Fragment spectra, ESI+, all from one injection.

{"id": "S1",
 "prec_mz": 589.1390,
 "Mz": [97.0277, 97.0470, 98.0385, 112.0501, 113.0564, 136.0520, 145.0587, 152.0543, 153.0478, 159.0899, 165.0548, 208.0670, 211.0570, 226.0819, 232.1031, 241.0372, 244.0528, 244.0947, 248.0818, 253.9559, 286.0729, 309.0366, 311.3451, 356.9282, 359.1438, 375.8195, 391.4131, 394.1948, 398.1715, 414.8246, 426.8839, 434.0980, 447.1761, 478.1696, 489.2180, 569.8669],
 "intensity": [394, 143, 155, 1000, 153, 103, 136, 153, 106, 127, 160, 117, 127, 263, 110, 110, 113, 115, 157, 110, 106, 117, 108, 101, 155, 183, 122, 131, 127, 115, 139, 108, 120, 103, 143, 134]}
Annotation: Ion C19H26N8O12P+, likely [M+H]+ of C19H25N8O12P; structure open. This scan alone may not settle the call. RT 1.2 min.
Assigned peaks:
- 97.0277 C5H5O2+
- 112.0501 C4H6N3O+
- 152.0543 C4H10NO5+
- 165.0548 C9H9O3+
- 232.1031 C7H14N5O4+
- 394.1948 C17H26N6O5+•
- 434.0980 C16H17N7O6P+ (C3H9NO6 lost)
Candidates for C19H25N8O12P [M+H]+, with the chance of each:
- Nc1ccn(C2OC(COP(=O)(O)OC3C(CO)OC(n4cnc5c(=O)[nH]c(N)nc54)C3O)C(O)C2O)c(=O)n1 0.19
- Nc1ccn(C2OC(COP(=O)(O)OC3C(O)C(CO)OC3n3cnc4c(=O)[nH]c(N)nc43)C(O)C2O)c(=O)n1 0.12
- Nc1ccn(C2OC(CO)C(OP(=O)(O)OCC3OC(n4cnc5c(=O)[nH]c(N)nc54)C(O)C3O)C2O)c(=O)n1 0.05
- none of these 0.64

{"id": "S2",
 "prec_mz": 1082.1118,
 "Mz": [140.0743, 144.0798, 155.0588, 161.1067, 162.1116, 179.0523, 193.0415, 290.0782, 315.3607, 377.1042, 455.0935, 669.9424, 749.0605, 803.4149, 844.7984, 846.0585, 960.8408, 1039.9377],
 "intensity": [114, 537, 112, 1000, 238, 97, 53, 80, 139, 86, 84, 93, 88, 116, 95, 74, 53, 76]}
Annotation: By mass alone: 161.1067 C10H13N2+, 144.0798 C10H10N+. RT 2.0 min.

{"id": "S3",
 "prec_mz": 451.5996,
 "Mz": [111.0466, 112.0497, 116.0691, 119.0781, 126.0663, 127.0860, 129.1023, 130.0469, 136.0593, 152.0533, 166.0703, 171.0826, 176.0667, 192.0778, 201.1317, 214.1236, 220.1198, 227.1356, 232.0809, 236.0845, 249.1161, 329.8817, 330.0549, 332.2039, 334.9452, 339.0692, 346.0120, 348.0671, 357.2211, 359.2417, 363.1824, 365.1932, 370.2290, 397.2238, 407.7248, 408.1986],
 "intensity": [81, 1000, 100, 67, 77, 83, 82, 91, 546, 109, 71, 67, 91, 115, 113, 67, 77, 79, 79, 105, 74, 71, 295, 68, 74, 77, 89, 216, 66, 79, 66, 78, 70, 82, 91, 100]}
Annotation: By mass alone: 129.1023 C6H13N2O+, 116.0691 C5H10NO2+. RT 2.6 min.

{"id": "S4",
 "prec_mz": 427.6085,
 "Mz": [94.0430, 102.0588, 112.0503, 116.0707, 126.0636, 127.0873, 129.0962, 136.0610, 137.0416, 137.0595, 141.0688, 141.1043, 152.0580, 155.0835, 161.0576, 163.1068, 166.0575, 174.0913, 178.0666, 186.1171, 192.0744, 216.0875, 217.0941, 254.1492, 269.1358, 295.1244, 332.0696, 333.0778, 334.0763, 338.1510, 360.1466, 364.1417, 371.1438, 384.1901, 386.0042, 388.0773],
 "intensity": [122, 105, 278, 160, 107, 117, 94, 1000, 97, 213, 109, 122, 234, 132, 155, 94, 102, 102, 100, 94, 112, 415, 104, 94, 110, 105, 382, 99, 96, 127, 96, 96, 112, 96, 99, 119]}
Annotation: By mass alone: 163.1068 C6H15N2O3+, 141.0688 C11H9+, 116.0707 C5H10NO2+. RT 2.7 min.

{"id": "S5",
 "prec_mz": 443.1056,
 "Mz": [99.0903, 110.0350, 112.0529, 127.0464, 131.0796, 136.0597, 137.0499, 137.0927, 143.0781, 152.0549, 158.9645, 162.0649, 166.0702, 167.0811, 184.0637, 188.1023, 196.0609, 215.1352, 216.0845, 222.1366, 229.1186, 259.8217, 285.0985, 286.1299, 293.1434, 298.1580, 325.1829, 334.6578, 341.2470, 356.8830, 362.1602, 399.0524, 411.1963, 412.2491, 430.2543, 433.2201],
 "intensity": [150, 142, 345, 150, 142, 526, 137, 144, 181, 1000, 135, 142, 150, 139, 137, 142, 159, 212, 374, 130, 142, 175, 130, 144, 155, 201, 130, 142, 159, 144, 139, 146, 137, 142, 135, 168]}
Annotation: By mass alone: 99.0903 C5H11N2+. RT 2.7 min.

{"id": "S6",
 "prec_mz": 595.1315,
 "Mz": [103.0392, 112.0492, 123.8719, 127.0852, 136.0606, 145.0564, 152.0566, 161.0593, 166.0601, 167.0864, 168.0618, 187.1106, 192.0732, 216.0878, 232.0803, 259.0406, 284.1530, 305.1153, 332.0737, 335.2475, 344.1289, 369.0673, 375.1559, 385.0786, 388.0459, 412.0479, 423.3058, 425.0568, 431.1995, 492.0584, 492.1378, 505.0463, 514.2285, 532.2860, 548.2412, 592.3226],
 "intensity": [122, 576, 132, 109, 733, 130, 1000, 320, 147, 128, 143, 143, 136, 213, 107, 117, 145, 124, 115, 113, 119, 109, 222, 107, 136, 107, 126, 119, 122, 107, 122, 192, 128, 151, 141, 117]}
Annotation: By mass alone: 112.0492 C4H6N3O+, 103.0392 C4H7O3+. RT 2.8 min.

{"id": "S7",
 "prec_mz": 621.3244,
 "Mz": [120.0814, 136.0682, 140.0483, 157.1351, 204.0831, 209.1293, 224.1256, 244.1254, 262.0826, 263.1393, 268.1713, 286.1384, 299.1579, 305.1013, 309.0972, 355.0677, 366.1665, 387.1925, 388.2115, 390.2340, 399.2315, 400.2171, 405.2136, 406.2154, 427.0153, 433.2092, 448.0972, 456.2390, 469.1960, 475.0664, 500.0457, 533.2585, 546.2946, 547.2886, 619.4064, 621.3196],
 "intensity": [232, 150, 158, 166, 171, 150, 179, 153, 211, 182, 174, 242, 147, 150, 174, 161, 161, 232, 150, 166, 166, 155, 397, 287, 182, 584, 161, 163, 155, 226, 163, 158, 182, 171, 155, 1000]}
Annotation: Precursor loses C2H5NO2 to 546.2946. By mass alone: 120.0814 C8H10N+. RT 4.2 min.

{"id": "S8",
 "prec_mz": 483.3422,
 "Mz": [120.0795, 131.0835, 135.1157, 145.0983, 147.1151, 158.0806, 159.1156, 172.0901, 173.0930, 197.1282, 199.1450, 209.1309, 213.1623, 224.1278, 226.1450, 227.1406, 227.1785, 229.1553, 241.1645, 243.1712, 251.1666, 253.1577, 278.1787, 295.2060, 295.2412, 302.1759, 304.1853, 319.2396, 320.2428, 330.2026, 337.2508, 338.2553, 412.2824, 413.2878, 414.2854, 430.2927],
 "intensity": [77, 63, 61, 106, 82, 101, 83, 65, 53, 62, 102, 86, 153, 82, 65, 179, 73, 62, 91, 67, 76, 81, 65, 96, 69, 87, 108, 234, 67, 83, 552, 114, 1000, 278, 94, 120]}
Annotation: Tentatively glycocholic acid, CC(CCC(=O)NCC(=O)O)C1CCC2C3C(O)CC4CC(O)CCC4(C)C3CC(O)C12C (C26H43NO6, [M+NH4]+). RT 5.3 min.
Assigned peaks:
- 120.0795 C8H10N+
- 135.1157 C10H15+
- 147.1151 C11H15+
- 158.0806 C7H12NO3+
- 159.1156 C12H15+
- 197.1282 C10H17N2O2+
- 209.1309 C16H17+
- 213.1623 C16H21+
- 224.1278 C12H18NO3+
- 227.1406 C16H19O+
- 227.1785 C17H23+
- 229.1553 C11H21N2O3+
- 253.1577 C18H21O+
- 319.2396 C24H31+ (C2H16N2O6 lost)
- 337.2508 C24H33O+ (C2H14N2O5 lost)
- 412.2824 C26H38NO3+ (H9NO3 lost)
- 430.2927 C26H40NO4+ (2 H2O + NH3 lost)
Candidates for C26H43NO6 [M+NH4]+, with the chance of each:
- glycocholic acid, CC(CCC(=O)NCC(=O)O)C1CCC2C3C(O)CC4CC(O)CCC4(C)C3CC(O)C12C 0.64
- CC(CCC(=O)NCC(=O)O)C1CCC2C3(O)CCC4CC(O)CCC4(C)C3CC(O)C12C 0.04
- glycohyocholic acid, CC(CCC(=O)NCC(=O)O)C1CCC2C3C(O)C(O)C4CC(O)CCC4(C)C3CCC12C 0.03
- none of these 0.29

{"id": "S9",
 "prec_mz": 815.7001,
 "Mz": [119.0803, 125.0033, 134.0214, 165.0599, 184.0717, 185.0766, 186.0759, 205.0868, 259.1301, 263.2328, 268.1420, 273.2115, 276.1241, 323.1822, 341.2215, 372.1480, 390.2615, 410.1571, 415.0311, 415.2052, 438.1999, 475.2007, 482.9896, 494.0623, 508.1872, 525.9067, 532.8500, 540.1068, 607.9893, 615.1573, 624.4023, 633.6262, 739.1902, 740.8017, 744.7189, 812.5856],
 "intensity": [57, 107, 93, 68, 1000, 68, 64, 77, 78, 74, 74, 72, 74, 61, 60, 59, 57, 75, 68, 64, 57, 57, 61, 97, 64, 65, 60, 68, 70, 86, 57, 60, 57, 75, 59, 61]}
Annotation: Tentatively the lipid SM 42:1;O2 (C47H95N2O6P, [M+H]+). This scan alone may not settle the call. RT 5.8 min.
Assigned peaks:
- 119.0803 C4H11N2O2+
- 263.2328 C13H31N2O3+
- 633.6262 C41H81N2O2+ (C6H15O4P lost)

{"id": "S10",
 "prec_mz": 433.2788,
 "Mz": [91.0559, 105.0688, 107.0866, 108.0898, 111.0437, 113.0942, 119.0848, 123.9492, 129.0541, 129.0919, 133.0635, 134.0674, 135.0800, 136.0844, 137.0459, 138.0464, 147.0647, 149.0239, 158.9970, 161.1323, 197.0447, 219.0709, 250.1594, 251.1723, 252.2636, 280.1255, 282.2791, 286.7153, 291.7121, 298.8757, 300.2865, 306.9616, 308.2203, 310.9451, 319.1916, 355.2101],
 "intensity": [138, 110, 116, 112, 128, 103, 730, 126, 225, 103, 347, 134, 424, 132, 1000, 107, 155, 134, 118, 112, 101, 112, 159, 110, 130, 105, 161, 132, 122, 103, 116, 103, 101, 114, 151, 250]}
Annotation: By mass alone: 161.1323 C12H17+, 119.0848 C9H11+. RT 6.0 min.

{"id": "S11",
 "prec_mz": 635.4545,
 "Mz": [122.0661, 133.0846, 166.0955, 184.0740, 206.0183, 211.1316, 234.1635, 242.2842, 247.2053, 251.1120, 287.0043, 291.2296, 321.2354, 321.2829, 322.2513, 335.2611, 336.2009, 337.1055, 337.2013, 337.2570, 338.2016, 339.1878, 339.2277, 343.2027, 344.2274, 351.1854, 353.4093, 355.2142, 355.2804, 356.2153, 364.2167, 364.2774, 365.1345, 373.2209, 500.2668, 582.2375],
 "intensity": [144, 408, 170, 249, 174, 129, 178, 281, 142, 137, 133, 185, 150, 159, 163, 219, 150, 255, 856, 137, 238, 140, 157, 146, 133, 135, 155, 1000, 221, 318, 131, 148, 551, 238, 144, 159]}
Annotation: Best ion formula, uncertain: C33H64NO10+. What was isolated is the M+1 isotope of that ion. RT 7.0 min.

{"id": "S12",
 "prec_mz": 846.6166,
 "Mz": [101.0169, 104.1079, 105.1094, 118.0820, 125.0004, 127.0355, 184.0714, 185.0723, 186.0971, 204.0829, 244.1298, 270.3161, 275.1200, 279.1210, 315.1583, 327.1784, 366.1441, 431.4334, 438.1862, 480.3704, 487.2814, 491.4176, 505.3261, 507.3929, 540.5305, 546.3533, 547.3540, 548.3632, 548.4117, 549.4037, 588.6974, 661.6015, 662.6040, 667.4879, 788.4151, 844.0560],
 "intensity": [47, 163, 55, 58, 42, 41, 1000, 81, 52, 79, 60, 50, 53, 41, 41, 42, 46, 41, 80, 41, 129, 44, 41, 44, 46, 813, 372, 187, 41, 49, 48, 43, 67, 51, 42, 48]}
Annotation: Best ion formula, uncertain: C46H89NO10P+. Class: Glycerophospholipids. RT 7.4 min.
Assigned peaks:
- 125.0004 C2H6O4P+
- 244.1298 C8H23NO5P+
- 270.3161 C18H40N+
- 279.1210 C15H19O5+
- 315.1583 C19H23O4+
- 327.1784 C17H27O6+
- 366.1441 C18H25NO5P+
- 487.2814 C25H44O7P+
- 491.4176 C28H60O4P+
- 505.3261 C26H50O7P+
- 507.3929 C31H56O3P+
- 540.5305 C34H70NO3+
- 546.3533 C28H53NO7P+
- 662.6040 C42H80NO4+ (C4H9O6P lost)
- 667.4879 C35H72O9P+ (C11H17NO lost)

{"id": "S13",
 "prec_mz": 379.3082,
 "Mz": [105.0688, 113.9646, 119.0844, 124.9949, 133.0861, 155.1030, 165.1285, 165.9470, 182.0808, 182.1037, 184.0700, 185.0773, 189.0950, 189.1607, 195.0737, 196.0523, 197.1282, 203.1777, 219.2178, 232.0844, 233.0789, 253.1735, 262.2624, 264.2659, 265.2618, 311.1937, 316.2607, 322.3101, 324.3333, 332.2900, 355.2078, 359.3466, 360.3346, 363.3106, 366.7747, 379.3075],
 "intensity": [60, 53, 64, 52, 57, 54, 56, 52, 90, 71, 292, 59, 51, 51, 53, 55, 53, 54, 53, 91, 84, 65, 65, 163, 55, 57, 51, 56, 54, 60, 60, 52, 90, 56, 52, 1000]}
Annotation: By mass alone: 133.0861 C6H13O3+, 119.0844 C9H11+. RT 7.7 min.

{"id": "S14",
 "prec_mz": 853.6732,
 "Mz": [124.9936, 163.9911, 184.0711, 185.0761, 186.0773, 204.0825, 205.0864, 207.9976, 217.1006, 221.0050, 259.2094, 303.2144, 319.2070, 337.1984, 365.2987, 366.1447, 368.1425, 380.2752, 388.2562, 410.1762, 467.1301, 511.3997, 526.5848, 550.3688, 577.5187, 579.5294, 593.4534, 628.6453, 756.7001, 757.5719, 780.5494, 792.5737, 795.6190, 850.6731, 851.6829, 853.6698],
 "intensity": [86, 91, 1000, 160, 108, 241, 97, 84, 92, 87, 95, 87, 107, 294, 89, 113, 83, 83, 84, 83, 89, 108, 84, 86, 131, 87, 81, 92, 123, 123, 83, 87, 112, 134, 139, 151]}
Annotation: Best ion formula, uncertain: C49H94N2O7P+. RT 8.2 min.
Assigned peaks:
- 217.1006 C17H13+
- 366.1447 C18H25NO5P+
- 579.5294 C37H71O4+
- 757.5719 C46H80NO5P+•
- 795.6190 C47H88O7P+ (C2H6N2 lost)
- 853.6698 C49H94N2O7P+ (precursor)

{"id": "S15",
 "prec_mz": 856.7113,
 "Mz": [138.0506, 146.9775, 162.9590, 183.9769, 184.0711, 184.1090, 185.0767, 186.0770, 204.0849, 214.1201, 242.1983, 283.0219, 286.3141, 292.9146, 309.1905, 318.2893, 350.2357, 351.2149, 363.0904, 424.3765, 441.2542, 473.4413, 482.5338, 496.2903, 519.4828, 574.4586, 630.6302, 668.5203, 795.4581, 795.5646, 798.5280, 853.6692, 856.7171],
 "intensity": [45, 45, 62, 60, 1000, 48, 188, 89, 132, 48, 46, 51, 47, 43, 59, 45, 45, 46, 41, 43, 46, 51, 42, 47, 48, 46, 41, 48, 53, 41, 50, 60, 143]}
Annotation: Best ion formula, uncertain: C50H99NO7P+. RT 8.7 min.
Assigned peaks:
- 184.1090 C6H19NO3P+
- 214.1201 C7H21NO4P+
- 424.3765 C26H50NO3+
- 574.4586 C32H65NO5P+
- 856.7171 C50H99NO7P+ (precursor)

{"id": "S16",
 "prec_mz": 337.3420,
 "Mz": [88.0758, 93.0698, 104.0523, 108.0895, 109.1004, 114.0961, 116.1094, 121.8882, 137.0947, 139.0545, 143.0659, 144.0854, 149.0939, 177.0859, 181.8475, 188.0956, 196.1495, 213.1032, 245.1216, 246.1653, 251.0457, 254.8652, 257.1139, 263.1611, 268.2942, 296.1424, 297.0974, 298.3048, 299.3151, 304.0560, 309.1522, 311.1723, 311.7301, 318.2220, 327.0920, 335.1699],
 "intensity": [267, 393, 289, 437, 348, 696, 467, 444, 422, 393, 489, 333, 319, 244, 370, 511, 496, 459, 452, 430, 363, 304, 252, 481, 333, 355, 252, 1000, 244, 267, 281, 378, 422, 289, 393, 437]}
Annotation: By mass alone: 109.1004 C8H13+, 93.0698 C7H9+, 88.0758 C4H10NO+. RT 9.7 min.

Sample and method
Sample origin: Homo sapiens
Acquired on: maXis
Dose: pH 5
Material: cystic fibrosis sputum
Clinical group: cystic fibrosis
Treatment: culture in medium at set pH
Project: WinCF pH Experiment Dec 2015
Accession: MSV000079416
